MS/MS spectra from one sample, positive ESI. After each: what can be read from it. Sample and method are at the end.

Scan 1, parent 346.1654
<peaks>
55.055 / 4 <C4H7+>
57.037 / 2
66.919 / 3
70.065 / 4 <C4H8N+>
72.081 / 3
84.081 / 5 <C5H10N+>
85.028 / 12 <C4H5O2+>
86.096 / 4 <C5H12N+>
95.060 / 3
100.075 / 3
101.060 / 7 <C5H9O2+>
142.058 / 3
143.881 / 3
151.075 / 76 <C9H11O2+>
167.082 / 31
169.086 / 4
185.084 / 3
186.092 / 6 <C12H12NO+>
246.112 / 9 <C14H16NO3+>
284.128 / 4 <C17H18NO3+ (loss of C2H6O2)>
285.136 / 20 <C17H19NO3+•>
286.139 / 5
302.131 / 3
310.288 / 3
346.165 / 100 <precursor>
</peaks>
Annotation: Best ion formula, uncertain: C19H24NO5+. Eluted at 62 s.

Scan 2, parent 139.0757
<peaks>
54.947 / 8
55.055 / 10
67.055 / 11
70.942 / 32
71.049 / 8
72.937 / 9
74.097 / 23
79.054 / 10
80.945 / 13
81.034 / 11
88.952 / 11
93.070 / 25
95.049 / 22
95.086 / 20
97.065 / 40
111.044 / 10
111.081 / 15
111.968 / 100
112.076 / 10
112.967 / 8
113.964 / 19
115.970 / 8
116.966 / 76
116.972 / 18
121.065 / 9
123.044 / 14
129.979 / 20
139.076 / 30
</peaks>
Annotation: Best ion formula, uncertain: C8H11O2+. Another ion of the same compound would help confirm this. Some main peaks are unassigned, so the spectrum may be mixed. Eluted at 59 s.

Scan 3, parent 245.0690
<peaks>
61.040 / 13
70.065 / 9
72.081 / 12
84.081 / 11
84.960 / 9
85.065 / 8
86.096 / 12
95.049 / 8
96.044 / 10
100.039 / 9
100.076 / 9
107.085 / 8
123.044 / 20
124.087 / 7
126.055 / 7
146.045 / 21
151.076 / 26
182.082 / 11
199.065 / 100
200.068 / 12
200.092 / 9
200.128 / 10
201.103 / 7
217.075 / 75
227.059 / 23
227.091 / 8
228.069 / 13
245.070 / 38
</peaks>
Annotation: Likely metal adduct ion. A better scan would help confirm this. Eluted at 56 s.

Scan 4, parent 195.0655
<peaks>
87.044 / 7 <C4H7O2+>
89.060 / 15
96.044 / 4
107.049 / 6 <C7H7O+ (loss of C3H4O3)>
111.055 / 11
121.065 / 7 <C8H9O+ (loss of C2H2O3)>
125.060 / 23 <C7H9O2+ (loss of C3H2O2)>
126.972 / 5
131.951 / 5
135.044 / 4 <C8H7O2+ (loss of C2H4O2)>
136.076 / 51
149.060 / 27 <C9H9O2+ (loss of CH2O2)>
149.962 / 4
150.091 / 4
151.087 / 8
153.055 / 37 <C8H9O3+ (loss of C2H2O)>
154.058 / 4
154.086 / 12
162.055 / 11
167.071 / 7 <C9H11O3+ (loss of CO)>
172.953 / 10
172.978 / 6
177.055 / 40 <C10H9O3+ (loss of H2O)>
178.058 / 4
178.086 / 7
179.082 / 4
180.066 / 5
195.066 / 100 <precursor>
</peaks>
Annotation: C10H11O4+; most likely C10H10O4 as [M+H]+. No structure assigned. Eluted at 61 s.

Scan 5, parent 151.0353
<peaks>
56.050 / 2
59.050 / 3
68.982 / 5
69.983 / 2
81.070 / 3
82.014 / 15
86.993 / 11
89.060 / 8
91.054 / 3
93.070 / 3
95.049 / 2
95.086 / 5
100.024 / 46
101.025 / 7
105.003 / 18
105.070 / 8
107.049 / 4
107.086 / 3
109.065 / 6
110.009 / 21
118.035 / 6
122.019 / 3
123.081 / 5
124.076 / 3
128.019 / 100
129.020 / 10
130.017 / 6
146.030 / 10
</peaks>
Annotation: Probably not a sample metabolite as such: magnesium adduct ion, MgC5H7N2O2+. Eluted at 63 s.

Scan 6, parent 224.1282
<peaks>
55.055 / 15 <C4H7+>
58.066 / 6 <C3H8N+>
83.049 / 7 <C5H7O+>
87.044 / 5 <C4H7O2+>
93.070 / 6 <C7H9+>
101.060 / 29 <C5H9O2+>
113.964 / 5
120.081 / 12 <C8H10N+>
121.065 / 5 <C8H9O+>
124.076 / 54 <C7H10NO+>
125.079 / 5
126.055 / 15 <C6H8NO2+ (loss of C6H10O)>
137.964 / 5
141.959 / 7
155.975 / 14
156.983 / 8
161.107 / 22
165.055 / 7 <C9H9O3+ (loss of C3H9N)>
166.087 / 9 <C9H12NO2+ (loss of C3H6O)>
166.123 / 6 <C10H16NO+ (loss of C2H2O2)>
177.957 / 9
178.087 / 7 <C10H12NO2+ (loss of C2H6O)>
179.070 / 5 <C10H11O3+ (loss of C2H7N)>
182.962 / 4
200.973 / 13
207.113 / 68
208.097 / 4 <C11H14NO3+ (loss of CH4)>
224.128 / 100 <precursor>
</peaks>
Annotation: Ion formula C12H18NO3+; adduct and structure open. Eluted at 61 s.

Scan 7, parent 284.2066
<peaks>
54.926 / 5
55.055 / 5 <C4H7+>
70.065 / 15
72.081 / 5
81.070 / 7 <C6H9+>
83.049 / 8 <C5H7O+>
83.060 / 35
84.064 / 8
86.097 / 5
89.060 / 86 <C4H9O2+>
90.063 / 6
100.076 / 5
101.060 / 13 <C5H9O2+>
116.071 / 7
124.076 / 6
133.086 / 70 <C6H13O3+>
156.066 / 5
160.076 / 6
177.112 / 8
180.102 / 6
183.113 / 45
184.117 / 15
197.129 / 5
239.149 / 100 <C10H23O6+ (loss of C2H7N)>
240.152 / 13
242.995 / 8
268.075 / 5
268.155 / 6
</peaks>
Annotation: C12H30NO6+; most likely C12H26O6 as [M+NH4]+. No structure assigned. Class: Organooxygen compounds. A better scan would help confirm this. Eluted at 58 s.
Structure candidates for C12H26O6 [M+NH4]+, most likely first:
- 3,6,9,12,15-Pentaoxaheptadecan-1-ol, CCOCCOCCOCCOCCOCCO 49%
- not listed 51%

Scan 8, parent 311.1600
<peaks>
55.055 / 20 <C4H7+>
59.050 / 3
70.065 / 3
83.049 / 9 <C5H7O+>
84.081 / 2
93.045 / 2
101.060 / 41 <C5H9O2+>
102.063 / 2
111.055 / 74 <C5H7N2O+>
112.059 / 4
118.086 / 4 <C5H12NO2+>
193.098 / 4
195.065 / 2
211.108 / 89 <C10H15N2O3+>
212.112 / 10
311.160 / 100 <precursor>
</peaks>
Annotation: Best ion formula, uncertain: C15H23N2O5+. A better scan would help confirm this. Eluted at 62 s.

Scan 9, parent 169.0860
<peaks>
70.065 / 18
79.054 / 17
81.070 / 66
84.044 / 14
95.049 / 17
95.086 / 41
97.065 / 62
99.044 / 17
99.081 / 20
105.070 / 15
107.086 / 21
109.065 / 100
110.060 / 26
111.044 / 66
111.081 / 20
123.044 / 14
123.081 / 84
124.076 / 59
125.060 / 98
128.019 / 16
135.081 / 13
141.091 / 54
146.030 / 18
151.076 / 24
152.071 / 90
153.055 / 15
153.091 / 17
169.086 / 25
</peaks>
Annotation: Precursor loses CO to 141.091, CH2O2 to 123.081, C2H4O2 to 109.065, C2H2O3 to 95.086. Fragments with one fitting formula: 153.055 C8H9O3+, 151.076 C9H11O2+, 141.091 C8H13O2+, 135.081 C9H11O+, 125.060 C7H9O2+, 124.076 C7H10NO+, 123.081 C8H11O+, 123.044 C7H7O2+, 111.081 C7H11O+, 111.044 C6H7O2+, 110.060 C6H8NO+, 109.065 C7H9O+, 107.086 C8H11+, 105.070 C8H9+, 99.081 C6H11O+, 99.044 C5H7O2+, 97.065 C6H9O+, 95.086 C7H11+, 95.049 C6H7O+, 81.070 C6H9+, 79.054 C6H7+. No confident formula. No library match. Eluted at 54 s.

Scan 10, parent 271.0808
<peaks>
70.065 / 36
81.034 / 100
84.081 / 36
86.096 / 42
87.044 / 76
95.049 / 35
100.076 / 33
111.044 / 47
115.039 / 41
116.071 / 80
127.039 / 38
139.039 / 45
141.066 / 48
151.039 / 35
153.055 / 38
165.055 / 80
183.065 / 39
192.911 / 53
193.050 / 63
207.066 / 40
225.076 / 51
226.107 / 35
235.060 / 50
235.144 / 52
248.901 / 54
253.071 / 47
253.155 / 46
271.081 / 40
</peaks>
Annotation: Precursor loses H2O to 253.071, 2 H2O to 235.060, CH2O2 to 225.076, C5H8O4 to 139.039. Fragments with one fitting formula: 153.055 C8H9O3+, 141.066 C6H9N2O2+, 139.039 C7H7O3+, 127.039 C6H7O3+, 116.071 C5H10NO2+, 115.039 C5H7O3+, 111.044 C6H7O2+, 100.076 C5H10NO+, 95.049 C6H7O+, 87.044 C4H7O2+, 84.081 C5H10N+, 81.034 C5H5O+, 70.065 C4H8N+. Often a marker: 84.081 (lysine or pipecolate immonium), 70.065 (proline immonium); isomers are possible. No confident formula. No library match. Eluted at 54 s.

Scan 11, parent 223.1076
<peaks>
55.055 / 3
93.070 / 3
101.060 / 3
109.029 / 2
120.081 / 100 <C8H10N+>
121.084 / 10
123.080 / 3
131.049 / 3
137.964 / 4
141.959 / 4
149.060 / 3
155.975 / 9
156.983 / 4
165.055 / 3
166.086 / 60 <C9H12NO2+ (loss of C2H3NO)>
167.090 / 6
177.102 / 22 <C10H13N2O+ (loss of CH2O2)>
177.957 / 5
178.086 / 3
178.123 / 4
183.099 / 7
197.093 / 5 <C9H13N2O3+ (loss of C2H2)>
200.973 / 8
204.138 / 3
206.081 / 3
207.113 / 3
207.149 / 6
223.107 / 5 <precursor>
</peaks>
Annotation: [M+H]+ of C11H14N2O3; probably Glycyl-phenylalanine, NCC(=O)NC(Cc1ccccc1)C(=O)O or a near isomer. Class: Carboxylic acids and derivatives. Eluted at 55 s.
Structure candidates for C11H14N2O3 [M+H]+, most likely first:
- Glycyl-phenylalanine, NCC(=O)NC(Cc1ccccc1)C(=O)O 86%
- not listed 14%

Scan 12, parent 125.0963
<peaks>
55.018 / 5 <C3H3O+ (loss of C5H10)>
55.055 / 27 <C4H7+ (loss of C4H6O)>
56.965 / 5
69.034 / 12 <C4H5O+ (loss of C4H8)>
69.070 / 3
79.054 / 11 <C6H7+ (loss of C2H6O)>
81.034 / 2
81.070 / 15 <C6H9+ (loss of C2H4O)>
83.049 / 30 <C5H7O+ (loss of C3H6)>
83.086 / 7 <C6H11+ (loss of C2H2O)>
84.960 / 100
91.054 / 5 <C7H7+ (loss of CH6O)>
97.065 / 4 <C6H9O+ (loss of C2H4)>
97.101 / 3
102.970 / 15
105.070 / 5
107.086 / 53 <C8H11+ (loss of H2O)>
108.044 / 8
108.089 / 6
109.029 / 3
109.065 / 5 <C7H9O+ (loss of CH4)>
120.981 / 4
125.096 / 39 <precursor>
</peaks>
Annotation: Best ion formula, uncertain: C8H13O+. Class: Organooxygen compounds. Possibly formed in the source. Eluted at 60 s.

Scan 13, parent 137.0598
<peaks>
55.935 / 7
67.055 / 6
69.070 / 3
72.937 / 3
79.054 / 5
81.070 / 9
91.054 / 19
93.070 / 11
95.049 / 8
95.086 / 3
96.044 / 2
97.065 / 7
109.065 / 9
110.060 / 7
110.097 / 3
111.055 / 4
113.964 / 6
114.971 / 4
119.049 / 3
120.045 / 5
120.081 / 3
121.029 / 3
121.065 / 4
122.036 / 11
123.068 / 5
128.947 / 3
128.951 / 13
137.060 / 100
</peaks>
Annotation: Precursor loses CO to 109.065, C2H2O to 95.049, CO2 to 93.070, CH2O2 to 91.054. Fragments with one fitting formula: 121.065 C8H9O+, 109.065 C7H9O+, 97.065 C6H9O+, 96.044 C5H6NO+, 95.049 C6H7O+, 93.070 C7H9+, 91.054 C7H7+, 81.070 C6H9+, 79.054 C6H7+, 67.055 C5H7+. Often a marker: 91.054 (benzyl or tropylium); isomers are possible. No confident formula. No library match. Eluted at 62 s.

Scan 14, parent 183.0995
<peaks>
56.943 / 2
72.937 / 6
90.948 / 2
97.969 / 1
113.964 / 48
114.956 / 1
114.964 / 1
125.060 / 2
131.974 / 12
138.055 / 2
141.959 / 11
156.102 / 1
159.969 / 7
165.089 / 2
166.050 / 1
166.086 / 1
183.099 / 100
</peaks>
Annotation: Likely inorganic or metal-containing ion. Eluted at 54 s.

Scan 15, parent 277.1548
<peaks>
55.055 / 5 <C4H7+>
69.011 / 5
70.065 / 23 <C4H8N+>
80.050 / 23 <C5H6N+>
81.034 / 47 <C5H5O+>
81.070 / 7 <C6H9+>
84.081 / 9 <C5H10N+>
87.044 / 7 <C4H7O2+>
91.890 / 6
99.044 / 9 <C5H7O2+>
114.055 / 23 <C5H8NO2+>
116.071 / 24 <C5H10NO2+>
120.081 / 6 <C8H10N+>
130.050 / 5 <C5H8NO3+>
149.024 / 11 <C8H5O3+>
152.021 / 5 <C6H4N2O3+•>
183.113 / 8 <C9H15N2O2+ (loss of C6H6O)>
194.994 / 6
243.086 / 7
253.999 / 6
277.154 / 100 <precursor>
</peaks>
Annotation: Tentatively O=C(O)C1CCCN1C(=O)CCCC[n+]1ccccc1 (C15H21N2O3, [M]+). Class: Carboxylic acids and derivatives. A better scan would help confirm this. Eluted at 64 s.
Structure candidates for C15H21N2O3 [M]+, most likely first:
- O=C(O)C1CCCN1C(=O)CCCC[n+]1ccccc1 64%
- not listed 36%

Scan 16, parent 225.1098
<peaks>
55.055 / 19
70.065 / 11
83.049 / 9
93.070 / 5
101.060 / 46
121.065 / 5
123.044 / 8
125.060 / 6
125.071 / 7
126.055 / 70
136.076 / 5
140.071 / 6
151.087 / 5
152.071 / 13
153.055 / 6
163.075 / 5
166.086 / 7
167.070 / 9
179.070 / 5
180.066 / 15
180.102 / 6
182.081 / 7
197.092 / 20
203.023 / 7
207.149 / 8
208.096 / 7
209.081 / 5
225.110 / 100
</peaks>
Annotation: Ranked ion formulas (unconfirmed): C8H13N6O2+, score 0.53. The first would be C8H12N6O2 as [M+H]+. If C8H13N6O2+: main product ions: 125.071 C6H9N2O+, 70.065 C4H8N+, 55.055 C4H7+. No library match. Eluted at 54 s.

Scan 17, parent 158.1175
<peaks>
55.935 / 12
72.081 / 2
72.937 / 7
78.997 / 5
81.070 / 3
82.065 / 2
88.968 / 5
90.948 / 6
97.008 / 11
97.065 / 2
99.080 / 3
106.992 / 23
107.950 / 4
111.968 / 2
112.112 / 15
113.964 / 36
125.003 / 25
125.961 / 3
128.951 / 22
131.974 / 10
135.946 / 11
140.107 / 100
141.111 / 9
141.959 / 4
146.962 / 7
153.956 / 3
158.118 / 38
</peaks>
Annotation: Ion formula C8H16NO2+; adduct and structure open. Eluted at 61 s.

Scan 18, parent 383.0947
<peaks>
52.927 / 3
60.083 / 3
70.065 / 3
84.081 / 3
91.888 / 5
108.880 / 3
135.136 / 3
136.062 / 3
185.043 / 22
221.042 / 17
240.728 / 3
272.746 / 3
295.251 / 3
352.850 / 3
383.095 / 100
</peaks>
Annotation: Precursor loses C6H10O5 to 221.042. Fragments with one fitting formula: 136.062 C5H6N5+, 84.081 C5H10N+, 70.065 C4H8N+. Often a marker: 136.062 (protonated adenine), 70.065 (proline immonium); isomers are possible. No confident formula. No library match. Eluted at 57 s.

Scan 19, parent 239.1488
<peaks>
58.066 / 3
87.044 / 2
89.060 / 100 <C4H9O2+ (*CCOCCO)>
90.063 / 6
105.034 / 3
118.086 / 3
121.065 / 2
124.076 / 2
133.086 / 37 <C6H13O3+ (*CCOCCOCCO)>
134.089 / 2
151.096 / 2
177.113 / 4
193.134 / 5
194.081 / 3
222.124 / 2
223.144 / 2
239.149 / 7 <precursor>
</peaks>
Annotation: Likely pentaethylene glycol, OCCOCCOCCOCCOCCO (C10H22O6, [M+H]+). Eluted at 56 s.
Structure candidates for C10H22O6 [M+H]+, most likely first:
- pentaethylene glycol, OCCOCCOCCOCCOCCO 81%
- not listed 19%
